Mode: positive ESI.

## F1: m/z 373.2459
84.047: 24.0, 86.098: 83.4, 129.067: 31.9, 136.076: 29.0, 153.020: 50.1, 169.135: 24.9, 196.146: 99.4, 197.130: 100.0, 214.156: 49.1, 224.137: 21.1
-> [M+H]+ of C17H32N4O5; a weak lead is Gln-Leu-Ile, CCC(C)C(NC(=O)C(CC(C)C)NC(=O)C(N)CCC(N)=O)C(=O)O or something close to it. (p = 0.52). Elutes at 3.5 min.
Possible structures for C17H32N4O5 [M+H]+ (probability): Gln-Ile-Leu, CCC(C)C(NC(=O)C(N)CCC(N)=O)C(=O)NC(CC(C)C)C(=O)O: 0.13 | Gln-Leu-Leu, CC(C)CC(NC(=O)C(CC(C)C)NC(=O)C(N)CCC(N)=O)C(=O)O: 0.12 | Gln-Leu-Ile, CCC(C)C(NC(=O)C(CC(C)C)NC(=O)C(N)CCC(N)=O)C(=O)O: 0.08 | Gln-Ile-Ile, CCC(C)C(NC(=O)C(NC(=O)C(N)CCC(N)=O)C(C)CC)C(=O)O: 0.06 | other: 0.61
Annotated peaks: 214.156 C10H20N3O2+ | 197.130 C10H17N2O2+ | 196.146 C10H18N3O+ | 169.135 C9H17N2O+ | 153.020 C7H5O4+ | 136.076 C8H10NO+ | 129.067 C5H9N2O2+ | 86.098 C5H12N+

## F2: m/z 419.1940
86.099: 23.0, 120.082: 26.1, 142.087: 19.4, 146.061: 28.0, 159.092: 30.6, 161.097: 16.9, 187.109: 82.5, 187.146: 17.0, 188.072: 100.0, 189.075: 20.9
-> Likely CC(C)C(NC(=O)C(N)CC(=O)O)C(=O)NC(Cc1c[nH]c2ccccc12)C(=O)O or a close isomer (C20H26N4O6, [M+H]+). (p = 0.73). Elutes at 3.5 min.
Possible structures for C20H26N4O6 [M+H]+ (probability): CC(C)C(NC(=O)C(N)CC(=O)O)C(=O)NC(Cc1c[nH]c2ccccc12)C(=O)O: 0.73 | other: 0.27
Annotated peaks: 188.072 C11H10NO2+ | 187.146 C9H19N2O2+ | 187.109 C8H15N2O3+ | 161.097 C11H13O+ | 159.092 C10H11N2+ | 146.061 C9H8NO+ | 142.087 C7H12NO2+ | 120.082 C8H10N+

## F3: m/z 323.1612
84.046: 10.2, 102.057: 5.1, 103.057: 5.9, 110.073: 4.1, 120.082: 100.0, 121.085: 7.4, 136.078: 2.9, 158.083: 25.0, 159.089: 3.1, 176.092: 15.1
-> Losses from the precursor: C8H13NO5 to 120.082. Small ions: 120.082 C8H10N+, 102.057 C4H8NO2+, 84.046 C4H6NO+. Possible markers: 120.082 (phenylalanine immonium). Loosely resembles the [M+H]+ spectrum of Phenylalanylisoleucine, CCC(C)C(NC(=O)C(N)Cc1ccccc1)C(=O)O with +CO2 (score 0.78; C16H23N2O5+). Elutes at 3.5 min.

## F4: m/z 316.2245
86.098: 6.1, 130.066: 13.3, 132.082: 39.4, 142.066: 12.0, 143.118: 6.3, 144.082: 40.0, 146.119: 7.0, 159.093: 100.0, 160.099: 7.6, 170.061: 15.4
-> Ion C15H30N3O4+, likely [M+H]+ of C15H29N3O4; structure open. This scan alone may not settle the call. (p = 0.92). Elutes at 3.8 min.
Annotated peaks: 170.061 C11H8NO+ | 159.093 C10H11N2+ | 146.119 C7H16NO2+ | 144.082 C10H10N+ | 143.118 C7H15N2O+ | 142.066 C10H8N+ | 132.082 C9H10N+ | 130.066 C9H8N+ | 86.098 C5H12N+

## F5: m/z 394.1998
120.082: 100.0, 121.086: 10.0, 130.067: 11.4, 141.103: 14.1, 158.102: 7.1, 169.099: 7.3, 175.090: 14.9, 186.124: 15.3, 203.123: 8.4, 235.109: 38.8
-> Ion C19H28N3O6+, likely [M+H]+ of C19H27N3O6; structure open. (p = 0.94). Elutes at 3.8 min.
Possible structures for C19H27N3O6 [M+H]+ (probability): Asp-Phe-Ile, CCC(C)C(NC(=O)C(Cc1ccccc1)NC(=O)C(N)CC(=O)O)C(=O)O: 0.08 | Asp-Phe-Leu, CC(C)CC(NC(=O)C(Cc1ccccc1)NC(=O)C(N)CC(=O)O)C(=O)O: 0.06 | other: 0.86
Annotated peaks: 235.109 C12H15N2O3+ | 186.124 C8H16N3O2+ | 169.099 C8H13N2O2+ | 141.103 C7H13N2O+ | 130.067 C9H8N+ | 120.082 C8H10N+

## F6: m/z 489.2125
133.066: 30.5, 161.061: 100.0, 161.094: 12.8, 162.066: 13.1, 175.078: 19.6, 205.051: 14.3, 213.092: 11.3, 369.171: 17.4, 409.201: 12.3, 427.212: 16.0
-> Ion C26H33O9+, likely [M+H]+ of C26H32O9; structure open. (p = 0.79). Elutes at 3.9 min.
Possible structures for C26H32O9 [M+H]+ (probability): CC1(C)OC(=O)CC(O)C2(C)C1CC(=O)C1(C)C2C(O)CC2(C)C(c3ccoc3)OC(=O)C3OC321: 0.47 | isolimonoic acid, CC1(C)OCC2(C(O)CC(=O)O)C1CC(=O)C1(C)C2CCC2(C)C(c3ccoc3)OC(=O)C3OC321: 0.07 | Ichangin, CC(C)(O)C1CC(=O)C2(C)C(CCC3(C)C(c4ccoc4)OC(=O)C4OC432)C12COC(=O)CC2O: 0.03 | other: 0.43
Annotated peaks: 427.212 C25H31O6+ (CH2O3 lost) | 409.201 C25H29O5+ (CH4O4 lost) | 369.171 C22H25O5+ | 213.092 C14H13O2+ | 205.051 C11H9O4+ | 175.078 C11H11O2+ | 161.061 C10H9O2+ | 133.066 C9H9O+

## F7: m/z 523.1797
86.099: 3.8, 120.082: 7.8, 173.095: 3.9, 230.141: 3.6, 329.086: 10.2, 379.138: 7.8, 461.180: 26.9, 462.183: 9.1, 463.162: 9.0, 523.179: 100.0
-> Losses from the precursor: C2H4O2 to 463.162. Small ions: 120.082 C8H10N+. Possible markers: 120.082 (phenylalanine immonium). Elutes at 3.9 min.

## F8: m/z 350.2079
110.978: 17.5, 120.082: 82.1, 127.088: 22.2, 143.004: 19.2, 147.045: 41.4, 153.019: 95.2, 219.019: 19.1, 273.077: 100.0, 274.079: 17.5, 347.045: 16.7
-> Ion C18H28N3O4+, likely [M+H]+ of C18H27N3O4; structure open. This scan alone may not settle the call. (p = 0.85). Elutes at 3.9 min.
Possible structures for C18H27N3O4 [M+H]+ (probability): Leu-Ala-Phe, CC(C)CC(N)C(=O)NC(C)C(=O)NC(Cc1ccccc1)C(=O)O: 0.05 | Ile-Ala-Phe, CCC(C)C(N)C(=O)NC(C)C(=O)NC(Cc1ccccc1)C(=O)O: 0.05 | other: 0.90
Annotated peaks: 153.019 C7H5O4+ | 147.045 C9H7O2+ | 127.088 C6H11N2O+ | 120.082 C8H10N+

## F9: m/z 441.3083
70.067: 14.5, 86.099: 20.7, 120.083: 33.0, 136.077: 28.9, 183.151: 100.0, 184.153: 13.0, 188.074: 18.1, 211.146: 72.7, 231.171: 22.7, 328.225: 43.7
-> Small ions: 120.083 C8H10N+. Possible markers: 120.083 (phenylalanine immonium). Elutes at 4.0 min.

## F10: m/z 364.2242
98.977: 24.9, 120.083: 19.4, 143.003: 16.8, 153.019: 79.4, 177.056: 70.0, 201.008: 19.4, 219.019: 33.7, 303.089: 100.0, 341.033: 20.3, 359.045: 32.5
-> Ion formula C19H30N3O4+; adduct and structure open. This scan alone may not settle the call. Much of the strong signal is not assigned to this ion. Elutes at 4.0 min.

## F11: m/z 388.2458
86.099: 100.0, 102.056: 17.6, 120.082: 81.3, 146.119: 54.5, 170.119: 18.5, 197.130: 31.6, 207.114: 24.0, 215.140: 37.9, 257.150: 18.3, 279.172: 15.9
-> Small ions: 120.082 C8H10N+, 102.056 C4H8NO2+, 86.099 C5H12N+. Possible markers: 120.082 (phenylalanine immonium), 86.099 (leucine or isoleucine immonium). Ranked ion formulas (unconfirmed): C18H34N3O6+ (score 0.19, explains 86%). Elutes at 4.2 min.

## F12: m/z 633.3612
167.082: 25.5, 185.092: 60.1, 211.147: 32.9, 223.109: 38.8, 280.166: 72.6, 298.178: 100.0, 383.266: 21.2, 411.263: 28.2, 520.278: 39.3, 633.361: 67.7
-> Ion formula probably C31H49N6O8+. This spectrum alone may not be enough to confirm it. (p = 0.57). Elutes at 4.3 min.
Annotated peaks: 633.361 precursor | 520.278 C25H38N5O7+ | 298.178 C14H24N3O4+ | 223.109 C11H15N2O3+ | 211.147 C11H19N2O2+ | 167.082 C8H11N2O2+

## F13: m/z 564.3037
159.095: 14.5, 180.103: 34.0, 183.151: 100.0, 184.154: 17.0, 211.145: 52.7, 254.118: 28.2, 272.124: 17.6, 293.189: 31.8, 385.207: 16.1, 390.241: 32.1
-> Ion formula probably C26H46NO12+. This spectrum alone may not be enough to confirm it. Elutes at 4.3 min.

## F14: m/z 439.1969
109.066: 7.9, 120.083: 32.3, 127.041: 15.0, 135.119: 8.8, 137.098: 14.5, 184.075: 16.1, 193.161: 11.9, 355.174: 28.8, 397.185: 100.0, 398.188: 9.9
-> Small ions: 135.119 C10H15+. Elutes at 4.4 min.

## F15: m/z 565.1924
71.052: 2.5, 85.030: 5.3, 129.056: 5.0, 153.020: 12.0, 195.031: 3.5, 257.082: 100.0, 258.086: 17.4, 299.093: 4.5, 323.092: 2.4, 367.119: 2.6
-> [M+H]+ of C27H32O13; a weak lead is CC1OC(OCC2OC(Oc3cc(O)c4c(c3)OC(c3ccccc3)CC4=O)C(O)C(O)C2O)C(O)C(O)C1O or something close to it. Likely class: Flavonoids. (p = 0.52). Elutes at 4.5 min.
Possible structures for C27H32O13 [M+H]+ (probability): CC1OC(OCC2OC(Oc3cc(O)c4c(c3)OC(c3ccccc3)CC4=O)C(O)C(O)C2O)C(O)C(O)C1O: 0.24 | Pinocembrin 7-rhamnosylglucoside, CC1OC(OC2C(Oc3cc(O)c4c(c3)OC(c3ccccc3)CC4=O)OC(CO)C(O)C2O)C(O)C(O)C1O: 0.17 | CC1OC(OC2C(O)C(CO)OC(Oc3cc(O)c4c(c3)OC(c3ccccc3)CC4=O)C2O)C(O)C(O)C1O: 0.04 | other: 0.55
Annotated peaks: 299.093 C17H15O5+ | 257.082 C15H13O4+ | 153.020 C7H5O4+ | 129.056 C6H9O3+ | 85.030 C4H5O2+

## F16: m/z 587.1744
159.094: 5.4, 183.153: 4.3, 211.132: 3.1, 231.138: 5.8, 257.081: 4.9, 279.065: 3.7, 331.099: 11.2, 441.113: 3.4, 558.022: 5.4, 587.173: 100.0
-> [M+Na]+ of C27H32O13; a weak lead is CC1OC(OCC2OC(Oc3cc(O)c4c(c3)OC(c3ccccc3)CC4=O)C(O)C(O)C2O)C(O)C(O)C1O or something close to it. This ion alone may not settle the call. (p = 0.52). Elutes at 4.5 min.
Annotated peaks: 587.173 precursor | 331.099 C19H16NaO4+ | 211.132 C10H20NaO3+

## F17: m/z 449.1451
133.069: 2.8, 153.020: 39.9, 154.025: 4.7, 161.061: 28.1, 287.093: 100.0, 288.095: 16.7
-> Likely Isosakuranin, COc1ccc(C2CC(=O)c3c(O)cc(OC4OC(CO)C(O)C(O)C4O)cc3O2)cc1 or a close isomer (C22H24O10, [M+H]+). (p = 0.89). Elutes at 4.6 min.
Possible structures for C22H24O10 [M+H]+ (probability): Isosakuranin, COc1ccc(C2CC(=O)c3c(O)cc(OC4OC(CO)C(O)C(O)C4O)cc3O2)cc1: 0.10 | other: 0.90
Annotated peaks: 287.093 C16H15O5+ | 161.061 C10H9O2+ | 153.020 C7H5O4+

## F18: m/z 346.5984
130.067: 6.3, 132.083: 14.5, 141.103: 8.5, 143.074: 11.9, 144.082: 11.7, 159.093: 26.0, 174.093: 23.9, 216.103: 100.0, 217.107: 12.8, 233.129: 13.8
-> Small ions: 144.082 C10H10N+, 132.083 C9H10N+, 130.067 C9H8N+. Elutes at 4.6 min.

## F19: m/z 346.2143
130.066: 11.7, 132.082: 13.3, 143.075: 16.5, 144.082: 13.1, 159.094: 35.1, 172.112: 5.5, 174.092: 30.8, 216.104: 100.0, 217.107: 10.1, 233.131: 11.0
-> [M+H]+ of C19H27N3O3; a weak lead is CCOC(=O)C(Cc1c[nH]c2ccccc12)NC(=O)C(N)CC(C)C or something close to it. Likely class: Carboxylic acids and derivatives. (p = 0.64). Elutes at 4.6 min.
Possible structures for C19H27N3O3 [M+H]+ (probability): CCOC(=O)C(Cc1c[nH]c2ccccc12)NC(=O)C(N)CC(C)C: 0.64 | CCOC(=O)C(Cc1c[nH]c2ccccc12)NC(=O)C(N)C(C)CC (in silico): 0.04 | other: 0.32
Annotated peaks: 233.131 C13H17N2O2+ | 216.104 C13H14NO2+ | 174.092 C11H12NO+ | 159.094 C10H11N2+ | 144.082 C10H10N+ | 132.082 C9H10N+ | 130.066 C9H8N+

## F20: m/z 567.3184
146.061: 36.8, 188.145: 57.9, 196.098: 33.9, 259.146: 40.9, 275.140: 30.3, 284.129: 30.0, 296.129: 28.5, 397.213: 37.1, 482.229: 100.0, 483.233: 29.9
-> Ranked ion formulas (unconfirmed): C31H43N4O6+ (score 0.21, explains 95%). Elutes at 4.7 min.

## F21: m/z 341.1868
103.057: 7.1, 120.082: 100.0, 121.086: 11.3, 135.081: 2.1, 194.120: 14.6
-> Ion C20H25N2O3+, likely [M+H]+ of C20H24N2O3; structure open. (p = 0.72). Elutes at 4.7 min.
Annotated peaks: 194.120 C11H16NO2+ | 120.082 C8H10N+

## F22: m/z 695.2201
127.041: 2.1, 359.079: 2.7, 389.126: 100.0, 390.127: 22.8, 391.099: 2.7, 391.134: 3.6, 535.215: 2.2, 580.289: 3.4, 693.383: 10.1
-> Ion formula probably C32H39O17+. This ion alone may not settle the call. (p = 0.72). Elutes at 4.7 min.
Annotated peaks: 389.126 C20H21O8+

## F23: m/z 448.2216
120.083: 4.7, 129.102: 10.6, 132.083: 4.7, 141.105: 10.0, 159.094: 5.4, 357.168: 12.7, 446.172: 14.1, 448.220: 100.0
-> Ion C24H31N3NaO4+, likely [M+Na]+ of C24H31N3O4; structure open. Likely class: Polypeptides. This ion alone may not settle the call. (p = 0.93). Elutes at 4.7 min.
Annotated peaks: 448.220 precursor | 159.094 C10H11N2+ | 141.105 C7H13N2O+ | 129.102 C6H13N2O+ | 120.083 C8H10N+

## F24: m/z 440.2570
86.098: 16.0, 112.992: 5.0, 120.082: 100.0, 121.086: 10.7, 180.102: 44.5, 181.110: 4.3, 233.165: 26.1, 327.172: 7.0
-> [M+H]+ of C25H33N3O4; a weak lead is COC(=O)C(Cc1ccccc1)NC(=O)C(CC(C)C)NC(=O)C(N)Cc1ccccc1 or something close to it. (p = 0.52). Elutes at 4.9 min.
Possible structures for C25H33N3O4 [M+H]+ (probability): COC(=O)C(Cc1ccccc1)NC(=O)C(CC(C)C)NC(=O)C(N)Cc1ccccc1: 0.24 | COC(=O)C(Cc1ccccc1)NC(=O)C(Cc1ccccc1)NC(=O)C(N)CC(C)C (in silico): 0.06 | other: 0.70
Annotated peaks: 327.172 C19H23N2O3+ | 233.165 C14H21N2O+ | 180.102 C10H14NO2+ | 120.082 C8H10N+ | 86.098 C5H12N+

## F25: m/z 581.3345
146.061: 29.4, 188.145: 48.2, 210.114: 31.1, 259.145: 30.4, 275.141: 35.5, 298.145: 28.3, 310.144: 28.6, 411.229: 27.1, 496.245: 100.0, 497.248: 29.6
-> Ranked ion formulas (unconfirmed): C32H45N4O6+ (score 0.27, explains 100%). Elutes at 5.0 min.

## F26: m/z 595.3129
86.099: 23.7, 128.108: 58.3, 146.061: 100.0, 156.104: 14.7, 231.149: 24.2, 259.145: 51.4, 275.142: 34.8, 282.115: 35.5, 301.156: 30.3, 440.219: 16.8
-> Ion formula probably C32H43N4O7+. (p = 0.59). Elutes at 5.1 min.
Annotated peaks: 440.219 C24H30N3O5+ | 301.156 C17H21N2O3+ | 282.115 C17H16NO3+ | 275.142 C15H19N2O3+ | 231.149 C14H19N2O+ | 156.104 C8H14NO2+ | 146.061 C9H8NO+ | 128.108 C7H14NO+

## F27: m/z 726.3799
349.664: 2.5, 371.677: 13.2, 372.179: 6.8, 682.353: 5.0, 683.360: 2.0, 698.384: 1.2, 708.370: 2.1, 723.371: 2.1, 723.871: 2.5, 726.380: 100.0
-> Ion formula C34H53N7NaO9+; adduct and structure open. This ion alone may not settle the call. Elutes at 5.2 min.

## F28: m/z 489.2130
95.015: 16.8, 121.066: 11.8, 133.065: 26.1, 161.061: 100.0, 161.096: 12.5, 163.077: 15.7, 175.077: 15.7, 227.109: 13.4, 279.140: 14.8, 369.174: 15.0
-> Ion C26H33O9+, likely [M+H]+ of C26H32O9; structure open. (p = 0.72). Elutes at 5.2 min.
Possible structures for C26H32O9 [M+H]+ (probability): isolimonoic acid, CC1(C)OCC2(C(O)CC(=O)O)C1CC(=O)C1(C)C2CCC2(C)C(c3ccoc3)OC(=O)C3OC321: 0.10 | Ichangin, CC(C)(O)C1CC(=O)C2(C)C(CCC3(C)C(c4ccoc4)OC(=O)C4OC432)C12COC(=O)CC2O: 0.05 | Limonoate A-ring-lactone, CC1(C)OC2CC(=O)OCC23C1CC(=O)C1(C)C3CCC(C)(C(O)c2ccoc2)C12OC2C(=O)O: 0.04 | other: 0.81
Annotated peaks: 369.174 C22H25O5+ | 279.140 C19H19O2+ | 227.109 C15H15O2+ | 175.077 C11H11O2+ | 163.077 C10H11O2+ | 161.096 C11H13O+ | 161.061 C10H9O2+ | 133.065 C9H9O+ | 121.066 C8H9O+ | 95.015 C5H3O2+

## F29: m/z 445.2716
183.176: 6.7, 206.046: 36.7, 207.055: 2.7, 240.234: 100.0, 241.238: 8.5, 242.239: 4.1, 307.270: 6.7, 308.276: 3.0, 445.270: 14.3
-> Likely CCCCCCCCCCCC(=O)NCCC[N+](C)(C)CC(O)CS(=O)(=O)[O-] or a close isomer (C20H42N2O5S, [M+Na]+). (p = 0.77). Elutes at 5.7 min.
Possible structures for C20H42N2O5S [M+Na]+ (probability): CCCCCCCCCCCC(=O)NCCC[N+](C)(C)CC(O)CS(=O)(=O)[O-]: 0.77 | other: 0.23
Annotated peaks: 445.270 precursor | 240.234 C15H30NO+ | 183.176 C12H23O+

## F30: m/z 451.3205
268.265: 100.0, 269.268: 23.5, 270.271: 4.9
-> [M+H]+ of C22H46N2O5S; a weak lead is CCCCCCCCCCCCCC(=O)NCCC[N+](C)(C)CC(O)CS(=O)(=O)[O-] or something close to it. (p = 0.68). Elutes at 6.3 min.
Possible structures for C22H46N2O5S [M+H]+ (probability): CCCCCCCCCCCCCC(=O)NCCC[N+](C)(C)CC(O)CS(=O)(=O)[O-]: 0.68 | other: 0.32
Annotated peaks: 268.265 C17H34NO+

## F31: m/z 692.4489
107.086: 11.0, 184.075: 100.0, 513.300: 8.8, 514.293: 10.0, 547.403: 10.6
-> Ion C35H67NO10P+, likely [M+H]+ of C35H66NO10P; structure open. (p = 0.74). Elutes at 7.8 min.
Annotated peaks: 547.403 C33H55O6+ | 107.086 C8H11+

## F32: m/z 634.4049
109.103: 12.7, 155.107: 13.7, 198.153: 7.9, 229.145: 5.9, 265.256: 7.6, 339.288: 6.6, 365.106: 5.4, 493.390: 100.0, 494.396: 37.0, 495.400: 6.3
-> Ion formula probably C32H61NO9P+. Elutes at 8.1 min.
Annotated peaks: 493.390 C30H53O5+ | 365.106 C14H22O9P+ | 265.256 C18H33O+ | 229.145 C12H21O4+ | 155.107 C9H15O2+ | 109.103 C8H13+

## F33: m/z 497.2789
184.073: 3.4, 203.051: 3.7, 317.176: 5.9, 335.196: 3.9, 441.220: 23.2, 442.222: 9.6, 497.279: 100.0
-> [M+Na]+ of C28H43O4P; best candidate, uncertain: bis(2,4-ditert-butylphenyl) hydrogen phosphate, CC(C)(C)c1ccc(OP(=O)(O)Oc2ccc(C(C)(C)C)cc2C(C)(C)C)c(C(C)(C)C)c1. This ion alone may not settle the call. (p = 0.54). Elutes at 8.2 min.
Annotated peaks: 497.279 precursor | 441.220 C24H35NaO4P+ (C4H8 lost)

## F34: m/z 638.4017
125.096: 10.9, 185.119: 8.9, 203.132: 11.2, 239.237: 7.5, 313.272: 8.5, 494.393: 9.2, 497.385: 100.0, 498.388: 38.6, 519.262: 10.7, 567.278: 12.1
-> A weak lead: PE 26:1;O2, C31H60NO10P, [M+H]+. (p = 0.86). Elutes at 8.2 min.
Annotated peaks: 497.385 C29H53O6+ | 239.237 C16H31O+ | 185.119 C10H17O3+ | 125.096 C8H13O+

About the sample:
Source given for the study: food metagenome
Acquired on: maXis
Study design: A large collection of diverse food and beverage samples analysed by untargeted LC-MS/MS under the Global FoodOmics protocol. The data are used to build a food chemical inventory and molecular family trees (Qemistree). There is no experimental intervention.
Method: dilution 1x
Material: flesh of satsuma mandarin, conventionally grown, whole foods la jolla.
Data set: GFOP - subsets - Qemistree
